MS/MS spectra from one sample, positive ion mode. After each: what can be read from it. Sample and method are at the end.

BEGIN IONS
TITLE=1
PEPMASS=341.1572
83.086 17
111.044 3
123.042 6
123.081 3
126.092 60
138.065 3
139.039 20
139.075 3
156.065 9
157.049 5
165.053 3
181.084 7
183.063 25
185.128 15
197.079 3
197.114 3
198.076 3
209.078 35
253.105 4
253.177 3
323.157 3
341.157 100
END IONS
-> Ion formula probably C15H26NaO7+. A better scan would help confirm this. Confidence 0.74. Retention 4.9 min.
Peaks:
341.157: C15H26NaO7+ precursor
253.177: C13H26NaO3+
253.105: C11H18NaO5+
209.078: C9H14NaO4+
197.114: C9H18NaO3+
197.079: C8H14NaO4+
183.063: C7H12NaO4+
181.084: C8H14NaO3+
165.053: C7H10NaO3+
157.049: C7H9O4+
139.039: C7H7O3+
123.042: C5H8NaO2+
111.044: C6H7O2+
83.086: C6H11+

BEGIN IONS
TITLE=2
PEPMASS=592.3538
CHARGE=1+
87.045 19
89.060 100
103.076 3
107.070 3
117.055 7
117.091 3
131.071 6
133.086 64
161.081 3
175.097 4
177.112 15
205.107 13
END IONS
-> C25H54NO14+; most likely C25H50O14 as [M+NH4]+. No structure assigned. Confidence 0.85. Retention 5.0 min.
Peaks:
205.107: C9H17O5+
177.112: C8H17O4+
133.086: C6H13O3+
131.071: C6H11O3+
117.055: C5H9O3+
89.060: C4H9O2+
87.045: C4H7O2+
Ranked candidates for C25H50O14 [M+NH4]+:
O=C(O)CCOCCOCCOCCOCCOCCOCCOCCOCCOCCOCCOCCO: 0.13
O=COCCOCCOCCOCCOCCOCCOCCOCCOCCOCCOCCOCCO (in silico): 0.12
COC(=O)COCCOCCOCCOCCOCCOCCOCCOCCOCCOCCOCCO: 0.09
not listed: 0.66

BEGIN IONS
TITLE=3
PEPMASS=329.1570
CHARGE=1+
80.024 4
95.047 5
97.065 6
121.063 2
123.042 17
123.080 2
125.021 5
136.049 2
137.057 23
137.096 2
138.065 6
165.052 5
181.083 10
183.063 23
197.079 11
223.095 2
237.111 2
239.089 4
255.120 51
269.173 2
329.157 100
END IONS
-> C14H26NaO7+; most likely C14H26O7 as [M+Na]+. No structure assigned. Confidence 0.82. Retention 5.1 min.
Peaks:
329.157: C14H26NaO7+ precursor
255.120: C11H20NaO5+
239.089: C10H16NaO5+
197.079: C8H14NaO4+
183.063: C7H12NaO4+
181.083: C8H14NaO3+
165.052: C7H10NaO3+
137.057: C6H10NaO2+
125.021: C4H6NaO3+
123.042: C5H8NaO2+
97.065: C6H9O+
95.047: C4H8NaO+

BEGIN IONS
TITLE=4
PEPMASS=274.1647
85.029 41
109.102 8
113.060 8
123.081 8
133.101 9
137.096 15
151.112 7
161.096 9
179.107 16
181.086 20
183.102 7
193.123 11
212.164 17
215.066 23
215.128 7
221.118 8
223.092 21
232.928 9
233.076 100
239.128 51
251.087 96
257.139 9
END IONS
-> Ion formula probably C13H24NO5+. Much of the strong signal is not assigned to this ion. Retention 5.3 min.

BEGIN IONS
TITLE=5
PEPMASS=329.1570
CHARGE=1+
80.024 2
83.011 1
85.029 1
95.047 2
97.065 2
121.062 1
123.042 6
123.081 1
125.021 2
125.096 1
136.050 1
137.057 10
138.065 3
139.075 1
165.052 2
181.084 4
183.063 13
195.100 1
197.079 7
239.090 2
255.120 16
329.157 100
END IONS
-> C14H26NaO7+; most likely C14H26O7 as [M+Na]+. No structure assigned. Confidence 0.82. Retention 5.3 min.
Peaks:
329.157: C14H26NaO7+ precursor
255.120: C11H20NaO5+
239.090: C10H16NaO5+
197.079: C8H14NaO4+
195.100: C9H16NaO3+
183.063: C7H12NaO4+
181.084: C8H14NaO3+
165.052: C7H10NaO3+
137.057: C6H10NaO2+
125.021: C4H6NaO3+
123.042: C5H8NaO2+
121.062: C6H10NaO+
97.065: C6H9O+
95.047: C4H8NaO+
83.011: C2H4NaO2+

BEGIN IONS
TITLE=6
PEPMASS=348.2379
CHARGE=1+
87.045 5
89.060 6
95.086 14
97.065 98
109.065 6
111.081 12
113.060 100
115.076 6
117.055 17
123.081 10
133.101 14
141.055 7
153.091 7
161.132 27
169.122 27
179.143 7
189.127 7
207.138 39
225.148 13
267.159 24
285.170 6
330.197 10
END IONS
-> C17H34NO6+; most likely C17H30O6 as [M+NH4]+. No structure assigned. Confidence 0.77. Retention 5.3 min.
Peaks:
285.170: C15H25O5+
267.159: C15H23O4+
189.127: C13H17O+
179.143: C12H19O+
169.122: C10H17O2+
161.132: C12H17+
153.091: C9H13O2+
141.055: C7H9O3+
133.101: C10H13+
117.055: C5H9O3+
115.076: C6H11O2+
113.060: C6H9O2+
111.081: C7H11O+
109.065: C7H9O+
97.065: C6H9O+
95.086: C7H11+
89.060: C4H9O2+
87.045: C4H7O2+

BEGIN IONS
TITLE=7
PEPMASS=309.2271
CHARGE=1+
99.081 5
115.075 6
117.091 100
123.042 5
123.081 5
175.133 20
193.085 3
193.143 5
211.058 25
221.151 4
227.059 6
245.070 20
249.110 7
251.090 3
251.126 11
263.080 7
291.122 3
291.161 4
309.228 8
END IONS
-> C15H33O6+; most likely C15H32O6 as [M+H]+. No structure assigned. A better scan would help confirm this. Confidence 0.92. Retention 5.4 min.
Peaks:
309.228: C15H33O6+ precursor
193.143: C9H21O4+
175.133: C9H19O3+
117.091: C6H13O2+
115.075: C6H11O2+
99.081: C6H11O+

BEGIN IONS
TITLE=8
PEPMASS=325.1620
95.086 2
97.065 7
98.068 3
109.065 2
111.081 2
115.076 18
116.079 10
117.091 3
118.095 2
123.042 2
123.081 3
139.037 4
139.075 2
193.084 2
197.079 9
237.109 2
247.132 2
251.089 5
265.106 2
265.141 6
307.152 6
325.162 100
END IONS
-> C15H26NaO6+; most likely C15H26O6 as [M+Na]+. No structure assigned. Confidence 0.85. Retention 5.5 min.
Peaks:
325.162: C15H26NaO6+ precursor
307.152: C15H24NaO5+
265.141: C13H22NaO4+
265.106: C12H18NaO5+
251.089: C11H16NaO5+
197.079: C8H14NaO4+
193.084: C9H14NaO3+
139.075: C8H11O2+
139.037: C5H8NaO3+
123.042: C5H8NaO2+
117.091: C6H13O2+
115.076: C6H11O2+
111.081: C7H11O+
109.065: C7H9O+
97.065: C6H9O+
95.086: C7H11+

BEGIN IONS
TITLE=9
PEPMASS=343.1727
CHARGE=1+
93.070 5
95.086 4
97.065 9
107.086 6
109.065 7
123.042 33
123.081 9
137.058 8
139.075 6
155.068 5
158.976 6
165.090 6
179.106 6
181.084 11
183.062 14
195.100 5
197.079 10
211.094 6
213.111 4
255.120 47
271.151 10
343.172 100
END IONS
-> Ion formula probably C15H28NaO7+. Confidence 0.59. Retention 5.5 min.
Peaks:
343.172: C15H28NaO7+ precursor
255.120: C11H20NaO5+
213.111: C9H18NaO4+
211.094: C9H16NaO4+
197.079: C8H14NaO4+
195.100: C9H16NaO3+
181.084: C8H14NaO3+
165.090: C8H14NaO2+
155.068: C6H12NaO3+
139.075: C8H11O2+
137.058: C6H10NaO2+
123.042: C5H8NaO2+
109.065: C7H9O+
107.086: C8H11+
97.065: C6H9O+
95.086: C7H11+
93.070: C7H9+

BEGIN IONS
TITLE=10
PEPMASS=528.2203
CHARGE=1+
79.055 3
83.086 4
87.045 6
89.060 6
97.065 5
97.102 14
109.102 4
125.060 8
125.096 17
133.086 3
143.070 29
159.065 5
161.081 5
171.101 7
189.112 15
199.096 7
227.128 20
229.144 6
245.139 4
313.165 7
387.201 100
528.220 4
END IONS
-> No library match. Formula: undetermined. Low-mass fragments fit 143.070 C7H11O3+, 125.096 C8H13O+, 125.060 C7H9O2+, 97.102 C7H13+, 89.060 C4H9O2+, 87.045 C4H7O2+. Retention 5.6 min.

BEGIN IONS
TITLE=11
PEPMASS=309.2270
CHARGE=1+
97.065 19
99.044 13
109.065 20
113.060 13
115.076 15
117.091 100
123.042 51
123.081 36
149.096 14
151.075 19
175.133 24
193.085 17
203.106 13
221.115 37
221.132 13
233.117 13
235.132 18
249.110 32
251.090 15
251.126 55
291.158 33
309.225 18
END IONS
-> Ion formula probably C15H33O6+. Retention 5.6 min.

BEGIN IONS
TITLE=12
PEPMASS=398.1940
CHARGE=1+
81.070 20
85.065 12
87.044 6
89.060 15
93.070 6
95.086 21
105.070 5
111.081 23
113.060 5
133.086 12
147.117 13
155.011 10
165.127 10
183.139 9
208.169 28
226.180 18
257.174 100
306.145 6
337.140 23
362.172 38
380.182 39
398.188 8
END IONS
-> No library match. Formula: undetermined. Low-mass fragments fit 147.117 C11H15+, 133.086 C6H13O3+, 113.060 C6H9O2+, 111.081 C7H11O+, 105.070 C8H9+, 95.086 C7H11+, 93.070 C7H9+, 89.060 C4H9O2+, 87.044 C4H7O2+, 85.065 C5H9O+, 81.070 C6H9+. Retention 5.7 min.

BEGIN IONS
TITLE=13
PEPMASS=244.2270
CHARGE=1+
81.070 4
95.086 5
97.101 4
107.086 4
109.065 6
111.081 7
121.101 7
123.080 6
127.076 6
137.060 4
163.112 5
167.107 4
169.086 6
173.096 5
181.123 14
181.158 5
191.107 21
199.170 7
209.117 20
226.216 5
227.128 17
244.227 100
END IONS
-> Ion formula probably C14H30NO2+. Retention 5.7 min.

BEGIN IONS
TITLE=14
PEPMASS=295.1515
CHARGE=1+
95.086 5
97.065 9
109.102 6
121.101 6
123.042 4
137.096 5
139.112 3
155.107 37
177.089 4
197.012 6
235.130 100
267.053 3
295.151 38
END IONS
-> Ion formula probably C14H24NaO5+. Confidence 0.64. Retention 5.7 min.
Peaks:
295.151: C14H24NaO5+ precursor
235.130: C12H20NaO3+
155.107: C9H15O2+
137.096: C9H13O+
121.101: C9H13+
109.102: C8H13+
97.065: C6H9O+
95.086: C7H11+

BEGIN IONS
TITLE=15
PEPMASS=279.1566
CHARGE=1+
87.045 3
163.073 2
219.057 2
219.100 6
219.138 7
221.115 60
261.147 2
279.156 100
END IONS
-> C14H24NaO4+; most likely C14H24O4 as [M+Na]+. No structure assigned. Confidence 0.81. Retention 5.9 min.
Peaks:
279.156: C14H24NaO4+ precursor
221.115: C11H18NaO3+
219.138: C14H19O2+
219.100: C11H16NaO3+
87.045: C4H7O2+

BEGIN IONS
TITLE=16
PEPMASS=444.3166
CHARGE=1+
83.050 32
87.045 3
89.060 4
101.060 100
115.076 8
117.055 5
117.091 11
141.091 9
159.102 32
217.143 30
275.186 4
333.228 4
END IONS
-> C20H46NO9+; most likely C20H42O9 as [M+NH4]+. No structure assigned. Confidence 0.83. Retention 6.0 min.
Peaks:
217.143: C11H21O4+
159.102: C8H15O3+
141.091: C8H13O2+
117.091: C6H13O2+
117.055: C5H9O3+
115.076: C6H11O2+
101.060: C5H9O2+
83.050: C5H7O+

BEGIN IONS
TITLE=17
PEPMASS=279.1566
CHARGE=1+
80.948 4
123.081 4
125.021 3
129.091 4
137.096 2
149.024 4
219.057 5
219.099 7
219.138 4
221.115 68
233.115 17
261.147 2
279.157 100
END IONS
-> C14H24NaO4+; most likely C14H24O4 as [M+Na]+. No structure assigned. Confidence 0.80. Retention 6.0 min.
Peaks:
279.157: C14H24NaO4+ precursor
233.115: C12H18NaO3+
221.115: C11H18NaO3+
219.138: C14H19O2+
219.099: C11H16NaO3+
129.091: C7H13O2+
125.021: C4H6NaO3+

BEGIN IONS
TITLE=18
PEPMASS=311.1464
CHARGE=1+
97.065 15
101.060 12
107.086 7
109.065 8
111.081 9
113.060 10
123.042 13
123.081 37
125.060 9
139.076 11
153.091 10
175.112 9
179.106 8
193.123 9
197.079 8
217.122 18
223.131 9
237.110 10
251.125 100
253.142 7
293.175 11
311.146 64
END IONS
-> Ion formula probably C14H24NaO6+. This spectrum alone may not be enough to confirm it. Confidence 0.65. Retention 6.0 min.
Peaks:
311.146: C14H24NaO6+ precursor
253.142: C12H22NaO4+
251.125: C12H20NaO4+
237.110: C11H18NaO4+
223.131: C11H20NaO3+
217.122: C14H17O2+
197.079: C8H14NaO4+
193.123: C12H17O2+
175.112: C12H15O+
153.091: C9H13O2+
139.076: C8H11O2+
125.060: C7H9O2+
123.042: C5H8NaO2+
113.060: C6H9O2+
111.081: C7H11O+
109.065: C7H9O+
107.086: C8H11+
101.060: C5H9O2+
97.065: C6H9O+

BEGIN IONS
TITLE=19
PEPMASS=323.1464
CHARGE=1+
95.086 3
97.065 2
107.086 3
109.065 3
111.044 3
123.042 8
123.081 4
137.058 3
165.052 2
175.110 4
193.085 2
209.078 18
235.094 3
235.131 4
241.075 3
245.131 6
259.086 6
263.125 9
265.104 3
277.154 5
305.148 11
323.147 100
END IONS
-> C15H24NaO6+; most likely C15H24O6 as [M+Na]+. No structure assigned. Confidence 0.85. Retention 6.1 min.
Peaks:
323.147: C15H24NaO6+ precursor
263.125: C13H20NaO4+
235.131: C12H20NaO3+
235.094: C11H16NaO4+
209.078: C9H14NaO4+
193.085: C9H14NaO3+
175.110: C10H16NaO+
165.052: C7H10NaO3+
137.058: C6H10NaO2+
123.042: C5H8NaO2+
111.044: C6H7O2+
109.065: C7H9O+
107.086: C8H11+
97.065: C6H9O+
95.086: C7H11+

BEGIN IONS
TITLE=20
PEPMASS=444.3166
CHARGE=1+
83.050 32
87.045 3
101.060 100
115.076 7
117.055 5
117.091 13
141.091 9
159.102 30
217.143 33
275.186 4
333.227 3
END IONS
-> C20H46NO9+; most likely C20H42O9 as [M+NH4]+. No structure assigned. Class: Organooxygen compounds. Confidence 0.83. Retention 6.1 min.
Peaks:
217.143: C11H21O4+
159.102: C8H15O3+
141.091: C8H13O2+
117.091: C6H13O2+
117.055: C5H9O3+
115.076: C6H11O2+
101.060: C5H9O2+
83.050: C5H7O+

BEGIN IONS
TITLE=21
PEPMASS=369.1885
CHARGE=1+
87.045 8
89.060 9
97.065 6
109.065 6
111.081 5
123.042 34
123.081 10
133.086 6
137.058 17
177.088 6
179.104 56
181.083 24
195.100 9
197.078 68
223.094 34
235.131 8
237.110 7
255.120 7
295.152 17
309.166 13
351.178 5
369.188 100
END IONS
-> C17H30NaO7+; most likely C17H30O7 as [M+Na]+. No structure assigned. Confidence 0.81. Retention 6.1 min.
Peaks:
369.188: C17H30NaO7+ precursor
351.178: C17H28NaO6+
295.152: C14H24NaO5+
255.120: C11H20NaO5+
237.110: C11H18NaO4+
235.131: C12H20NaO3+
223.094: C10H16NaO4+
197.078: C8H14NaO4+
195.100: C9H16NaO3+
181.083: C8H14NaO3+
179.104: C9H16NaO2+
177.088: C9H14NaO2+
137.058: C6H10NaO2+
133.086: C6H13O3+
123.042: C5H8NaO2+
111.081: C7H11O+
109.065: C7H9O+
97.065: C6H9O+
89.060: C4H9O2+
87.045: C4H7O2+

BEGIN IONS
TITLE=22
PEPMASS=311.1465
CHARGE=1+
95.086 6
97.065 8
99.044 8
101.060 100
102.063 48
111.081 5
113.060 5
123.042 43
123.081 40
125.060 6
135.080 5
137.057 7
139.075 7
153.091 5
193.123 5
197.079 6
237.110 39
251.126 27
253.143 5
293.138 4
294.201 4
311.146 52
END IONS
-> Ion formula probably C14H24NaO6+. This spectrum alone may not be enough to confirm it. Confidence 0.56. Retention 6.1 min.
Peaks:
311.146: C14H24NaO6+ precursor
253.143: C12H22NaO4+
251.126: C12H20NaO4+
237.110: C11H18NaO4+
197.079: C8H14NaO4+
193.123: C12H17O2+
153.091: C9H13O2+
139.075: C8H11O2+
137.057: C6H10NaO2+
135.080: C9H11O+
125.060: C7H9O2+
123.042: C5H8NaO2+
113.060: C6H9O2+
111.081: C7H11O+
101.060: C5H9O2+
99.044: C5H7O2+
97.065: C6H9O+
95.086: C7H11+

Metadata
Mass spectrometer: Q Exactive
Run type: blank
Data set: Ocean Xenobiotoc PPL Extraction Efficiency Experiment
